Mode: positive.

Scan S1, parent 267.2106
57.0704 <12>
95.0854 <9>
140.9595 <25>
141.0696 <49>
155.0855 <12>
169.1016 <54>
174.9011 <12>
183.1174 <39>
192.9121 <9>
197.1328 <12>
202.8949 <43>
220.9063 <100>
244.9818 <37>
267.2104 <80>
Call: Ion formula C20H27+; adduct and structure open. A better scan would help confirm this. RT 7.3 min.

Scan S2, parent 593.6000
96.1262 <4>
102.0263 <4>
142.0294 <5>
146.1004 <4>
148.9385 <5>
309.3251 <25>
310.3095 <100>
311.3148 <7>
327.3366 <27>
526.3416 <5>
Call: Likely CCCCCCCCCCCCCCCCCC(=O)NCCNC(=O)CCCCCCCCCCCCCCCCC or a close isomer (C38H76N2O2, [M+H]+). Class: Fatty Acyls. Confidence 0.75. RT 9.6 min.
Annotated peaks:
327.3366 = C20H43N2O+
310.3095 = C20H40NO+
Candidates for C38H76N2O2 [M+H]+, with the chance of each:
0.75 CCCCCCCCCCCCCCCCCC(=O)NCCNC(=O)CCCCCCCCCCCCCCCCC
0.25 none of these

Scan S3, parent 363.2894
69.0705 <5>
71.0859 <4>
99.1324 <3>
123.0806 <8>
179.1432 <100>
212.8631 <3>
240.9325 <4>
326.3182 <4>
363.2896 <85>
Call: C23H39O3+; most likely C23H38O3 as [M+H]+. No structure assigned. Confidence 0.84. RT 8.0 min.
Annotated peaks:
363.2896 = C23H39O3+ precursor
179.1432 = C12H19O+
123.0806 = C8H11O+
71.0859 = C5H11+
69.0705 = C5H9+
Candidates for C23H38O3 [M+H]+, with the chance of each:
0.53 methyl 11-(3,4-dimethyl-5-pentylfuran-2-yl)undec-10-enoate, CCCCCc1oc(C=CCCCCCCCCC(=O)OC)c(C)c1C
0.47 none of these

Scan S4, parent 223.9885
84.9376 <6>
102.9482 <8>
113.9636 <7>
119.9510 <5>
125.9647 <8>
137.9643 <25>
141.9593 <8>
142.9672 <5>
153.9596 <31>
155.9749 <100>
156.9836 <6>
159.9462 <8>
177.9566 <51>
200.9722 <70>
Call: Reads as inorganic or metal-containing ion. Confidence 0.80. RT 9.0 min.

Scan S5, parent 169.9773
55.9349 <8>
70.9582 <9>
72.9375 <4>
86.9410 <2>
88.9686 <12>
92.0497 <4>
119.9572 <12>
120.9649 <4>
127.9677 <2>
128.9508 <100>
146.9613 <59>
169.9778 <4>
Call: Reads as inorganic or metal-containing ion. Confidence 0.80. RT 8.0 min.

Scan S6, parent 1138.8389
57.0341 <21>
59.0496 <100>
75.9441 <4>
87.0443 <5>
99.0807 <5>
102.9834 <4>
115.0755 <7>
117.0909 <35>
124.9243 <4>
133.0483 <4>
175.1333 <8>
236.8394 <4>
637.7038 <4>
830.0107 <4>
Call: [M+NH4]+ of C57H116O20; best candidate, uncertain: CC(O)COC(C)COC(C)COC(C)COC(C)COC(C)COC(C)COC(C)COC(C)COC(C)COC(C)COC(C)COC(C)COC(C)COC(C)COC(C)COC(C)COC(C)COC(C)CO. Confidence 0.55. RT 7.9 min.
Annotated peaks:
175.1333 = C9H19O3+
117.0909 = C6H13O2+
115.0755 = C6H11O2+
99.0807 = C6H11O+
87.0443 = C4H7O2+
59.0496 = C3H7O+
57.0341 = C3H5O+
Candidates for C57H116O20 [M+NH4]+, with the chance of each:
0.55 CC(O)COC(C)COC(C)COC(C)COC(C)COC(C)COC(C)COC(C)COC(C)COC(C)COC(C)COC(C)COC(C)COC(C)COC(C)COC(C)COC(C)COC(C)COC(C)CO
0.45 none of these

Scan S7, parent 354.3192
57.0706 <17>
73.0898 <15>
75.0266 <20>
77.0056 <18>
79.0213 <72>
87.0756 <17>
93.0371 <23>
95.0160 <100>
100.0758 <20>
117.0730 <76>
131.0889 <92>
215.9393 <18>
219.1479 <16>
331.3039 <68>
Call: Low-mass fragments fit 100.0758 C5H10NO+. RT 7.4 min.

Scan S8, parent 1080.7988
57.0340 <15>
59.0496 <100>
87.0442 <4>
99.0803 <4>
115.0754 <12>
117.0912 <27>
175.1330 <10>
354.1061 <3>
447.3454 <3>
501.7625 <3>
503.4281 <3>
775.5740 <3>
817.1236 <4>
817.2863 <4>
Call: [M+NH4]+ of C54H110O19; best candidate, uncertain: CC(O)COC(C)COC(C)COC(C)COC(C)COC(C)COC(C)COC(C)COC(C)COC(C)COC(C)COC(C)COC(C)COC(C)COC(C)COC(C)COC(C)COC(C)CO. Class: Organooxygen compounds. Confidence 0.56. RT 7.6 min.
Annotated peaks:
175.1330 = C9H19O3+
117.0912 = C6H13O2+
115.0754 = C6H11O2+
99.0803 = C6H11O+
87.0442 = C4H7O2+
59.0496 = C3H7O+
57.0340 = C3H5O+
Candidates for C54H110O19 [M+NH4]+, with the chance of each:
0.56 CC(O)COC(C)COC(C)COC(C)COC(C)COC(C)COC(C)COC(C)COC(C)COC(C)COC(C)COC(C)COC(C)COC(C)COC(C)COC(C)COC(C)COC(C)CO
0.44 none of these

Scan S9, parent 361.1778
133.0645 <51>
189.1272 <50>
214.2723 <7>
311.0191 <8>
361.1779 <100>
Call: Ion formula probably C22H26NaO3+. Confidence 0.50. RT 7.3 min.
Annotated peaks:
361.1779 = C22H26NaO3+ precursor
189.1272 = C13H17O+
133.0645 = C9H9O+

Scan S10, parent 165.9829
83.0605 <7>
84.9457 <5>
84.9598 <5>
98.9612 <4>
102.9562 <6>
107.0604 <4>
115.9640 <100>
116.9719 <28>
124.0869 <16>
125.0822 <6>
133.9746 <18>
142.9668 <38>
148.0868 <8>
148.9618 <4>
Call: Reads as inorganic or metal-containing ion. Confidence 0.80. RT 8.1 min.

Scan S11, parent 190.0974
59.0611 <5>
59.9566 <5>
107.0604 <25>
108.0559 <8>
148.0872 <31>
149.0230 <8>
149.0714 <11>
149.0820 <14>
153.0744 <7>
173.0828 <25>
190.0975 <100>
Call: Ion formula probably C10H12N3O+. Confidence 0.50. RT 8.8 min.
Annotated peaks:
190.0975 = C10H12N3O+ precursor
149.0714 = C8H9N2O+ loss of C2H3N
148.0872 = C8H10N3+ loss of C2H2O
108.0559 = C5H6N3+ loss of C5H6O
107.0604 = C6H7N2+ loss of C4H5NO
59.0611 = C2H7N2+

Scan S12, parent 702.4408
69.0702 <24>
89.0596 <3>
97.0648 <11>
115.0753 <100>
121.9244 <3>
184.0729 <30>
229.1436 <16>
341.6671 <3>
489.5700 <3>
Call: Low-mass fragments fit 115.0753 C6H11O2+, 97.0648 C6H9O+, 69.0702 C5H9+. Candidate ion formulas, none certain: C36H64NO12+ (85% of fragment height). RT 7.6 min.

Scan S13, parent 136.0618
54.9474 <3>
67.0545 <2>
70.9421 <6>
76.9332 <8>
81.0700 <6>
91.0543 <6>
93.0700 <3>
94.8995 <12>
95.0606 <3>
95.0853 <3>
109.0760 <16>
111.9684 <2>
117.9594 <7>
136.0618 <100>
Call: Ion formula probably C5H6N5+. The call may need more than this one scan. RT 7.3 min.

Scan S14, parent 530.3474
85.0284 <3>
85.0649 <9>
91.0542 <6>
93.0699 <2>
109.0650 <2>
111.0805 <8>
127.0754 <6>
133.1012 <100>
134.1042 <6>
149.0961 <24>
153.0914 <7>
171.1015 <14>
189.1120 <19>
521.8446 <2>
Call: C31H48NO6+; most likely C31H44O6 as [M+NH4]+. No structure assigned. Class: Benzene and substituted derivatives. Confidence 0.89. RT 7.4 min.
Annotated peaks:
189.1120 = C9H17O4+
171.1015 = C9H15O3+
153.0914 = C9H13O2+
149.0961 = C10H13O+
133.1012 = C10H13+
127.0754 = C7H11O2+
111.0805 = C7H11O+
91.0542 = C7H7+
85.0649 = C5H9O+

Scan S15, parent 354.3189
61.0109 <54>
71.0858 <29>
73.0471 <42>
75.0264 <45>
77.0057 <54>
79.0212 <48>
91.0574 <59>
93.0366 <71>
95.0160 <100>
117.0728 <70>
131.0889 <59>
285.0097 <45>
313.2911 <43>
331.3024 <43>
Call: Low-mass fragments fit 71.0858 C5H11+. RT 8.2 min.

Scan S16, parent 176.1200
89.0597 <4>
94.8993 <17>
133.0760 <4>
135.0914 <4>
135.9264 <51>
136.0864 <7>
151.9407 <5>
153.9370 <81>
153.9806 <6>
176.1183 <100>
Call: Reads as inorganic or metal-containing ion. A better scan would help confirm this. Confidence 0.78. RT 8.5 min.

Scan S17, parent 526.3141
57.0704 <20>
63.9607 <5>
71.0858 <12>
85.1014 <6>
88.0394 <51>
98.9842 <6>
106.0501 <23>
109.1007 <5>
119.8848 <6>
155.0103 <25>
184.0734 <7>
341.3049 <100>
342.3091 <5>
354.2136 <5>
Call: A weak lead: LPS 18:0, C24H48NO9P, [M+H]+. Confidence 0.66. RT 7.8 min.
Annotated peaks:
341.3049 = C21H41O3+
184.0734 = C5H15NO4P+
155.0103 = C3H8O5P+
109.1007 = C8H13+
106.0501 = C3H8NO3+
98.9842 = H4O4P+
88.0394 = C3H6NO2+
85.1014 = C6H13+
71.0858 = C5H11+
57.0704 = C4H9+

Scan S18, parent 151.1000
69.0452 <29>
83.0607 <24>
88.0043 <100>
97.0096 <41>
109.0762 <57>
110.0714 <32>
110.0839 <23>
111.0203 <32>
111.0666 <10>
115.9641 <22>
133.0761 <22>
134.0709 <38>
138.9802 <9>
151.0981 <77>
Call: Ion formula probably C7H11N4+. RT 8.3 min.

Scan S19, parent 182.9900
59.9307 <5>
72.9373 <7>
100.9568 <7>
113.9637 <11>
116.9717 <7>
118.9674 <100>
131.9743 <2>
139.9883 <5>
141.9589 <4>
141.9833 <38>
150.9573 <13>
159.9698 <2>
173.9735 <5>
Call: Reads as inorganic or metal-containing ion. Confidence 0.80. RT 9.8 min.

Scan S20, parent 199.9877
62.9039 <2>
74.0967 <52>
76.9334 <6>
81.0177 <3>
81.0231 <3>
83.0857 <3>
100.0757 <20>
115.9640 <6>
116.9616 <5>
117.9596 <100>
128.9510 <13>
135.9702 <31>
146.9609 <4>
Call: Reads as inorganic or metal-containing ion. Confidence 0.80. RT 7.7 min.

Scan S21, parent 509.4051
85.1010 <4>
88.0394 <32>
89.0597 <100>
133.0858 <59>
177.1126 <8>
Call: Ion formula C27H57O8+; adduct and structure open. Class: Organooxygen compounds. A better scan would help confirm this. Confidence 0.95. RT 7.4 min.
Annotated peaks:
85.1010 = C6H13+

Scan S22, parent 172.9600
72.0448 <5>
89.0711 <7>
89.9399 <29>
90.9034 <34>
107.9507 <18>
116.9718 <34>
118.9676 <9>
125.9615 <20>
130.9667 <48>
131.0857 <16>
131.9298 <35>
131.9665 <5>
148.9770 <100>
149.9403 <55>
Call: Reads as inorganic or metal-containing ion. Confidence 0.80. RT 7.7 min.

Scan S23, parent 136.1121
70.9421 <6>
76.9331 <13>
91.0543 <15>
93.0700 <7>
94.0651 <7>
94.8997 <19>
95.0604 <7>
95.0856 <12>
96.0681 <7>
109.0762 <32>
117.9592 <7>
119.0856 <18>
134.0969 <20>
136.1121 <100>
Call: Ion formula C9H14N+; adduct and structure open. RT 7.3 min.

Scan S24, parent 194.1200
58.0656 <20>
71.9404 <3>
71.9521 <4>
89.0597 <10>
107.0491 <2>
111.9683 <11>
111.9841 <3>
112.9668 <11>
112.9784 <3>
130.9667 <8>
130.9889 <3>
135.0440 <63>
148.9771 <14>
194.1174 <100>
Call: C11H16NO2+; most likely C11H15NO2 as [M+H]+. No structure assigned. Confidence 0.82. RT 7.5 min.
Annotated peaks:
194.1174 = C11H16NO2+ precursor
135.0440 = C8H7O2+ loss of C3H9N
58.0656 = C3H8N+

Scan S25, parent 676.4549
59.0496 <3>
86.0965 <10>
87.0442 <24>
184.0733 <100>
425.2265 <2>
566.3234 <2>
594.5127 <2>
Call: Ion formula probably C35H67NO9P+. Class: Glycerophospholipids. Confidence 0.62. RT 7.4 min.
Annotated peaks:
184.0733 = C5H15NO4P+
87.0442 = C4H7O2+
86.0965 = C5H12N+

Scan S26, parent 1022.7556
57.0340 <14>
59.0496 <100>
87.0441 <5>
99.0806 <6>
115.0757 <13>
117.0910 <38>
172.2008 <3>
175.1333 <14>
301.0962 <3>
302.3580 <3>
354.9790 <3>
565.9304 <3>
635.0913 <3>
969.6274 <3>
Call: [M+NH4]+ of C51H104O18; best candidate, uncertain: CC(O)COC(C)COC(C)COC(C)COC(C)COC(C)COC(C)COC(C)COC(C)COC(C)COC(C)COC(C)COC(C)COC(C)COC(C)COC(C)COC(C)CO. Confidence 0.67. RT 7.4 min.
Annotated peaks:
175.1333 = C9H19O3+
117.0910 = C6H13O2+
115.0757 = C6H11O2+
99.0806 = C6H11O+
87.0441 = C4H7O2+
59.0496 = C3H7O+
57.0340 = C3H5O+
Candidates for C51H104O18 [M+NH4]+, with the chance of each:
0.67 CC(O)COC(C)COC(C)COC(C)COC(C)COC(C)COC(C)COC(C)COC(C)COC(C)COC(C)COC(C)COC(C)COC(C)COC(C)COC(C)COC(C)CO
0.33 none of these

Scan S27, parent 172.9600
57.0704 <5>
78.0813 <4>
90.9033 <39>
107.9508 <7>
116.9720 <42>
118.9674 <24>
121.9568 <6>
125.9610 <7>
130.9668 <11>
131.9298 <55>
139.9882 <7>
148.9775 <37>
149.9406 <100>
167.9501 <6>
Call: Reads as inorganic or metal-containing ion. Confidence 0.80. RT 8.4 min.

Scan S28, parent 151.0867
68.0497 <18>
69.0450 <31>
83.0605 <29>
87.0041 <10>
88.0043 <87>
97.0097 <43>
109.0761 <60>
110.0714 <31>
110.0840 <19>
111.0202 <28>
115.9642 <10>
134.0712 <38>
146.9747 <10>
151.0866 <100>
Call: C8H11N2O+; most likely C8H10N2O as [M+H]+. No structure assigned. RT 8.3 min.

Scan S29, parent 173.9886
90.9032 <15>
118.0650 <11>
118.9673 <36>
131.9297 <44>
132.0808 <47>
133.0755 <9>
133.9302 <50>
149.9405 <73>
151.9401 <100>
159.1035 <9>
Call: Reads as inorganic or metal-containing ion. Confidence 0.80. RT 9.0 min.

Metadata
Species: Mus musculus
MS platform: Q Exactive
Preparation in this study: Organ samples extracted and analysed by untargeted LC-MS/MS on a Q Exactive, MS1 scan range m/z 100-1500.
Material: blood
Sex: female
Study: ABX 3D Mouse Plates 22-28
Tags: 3DMouse
MassIVE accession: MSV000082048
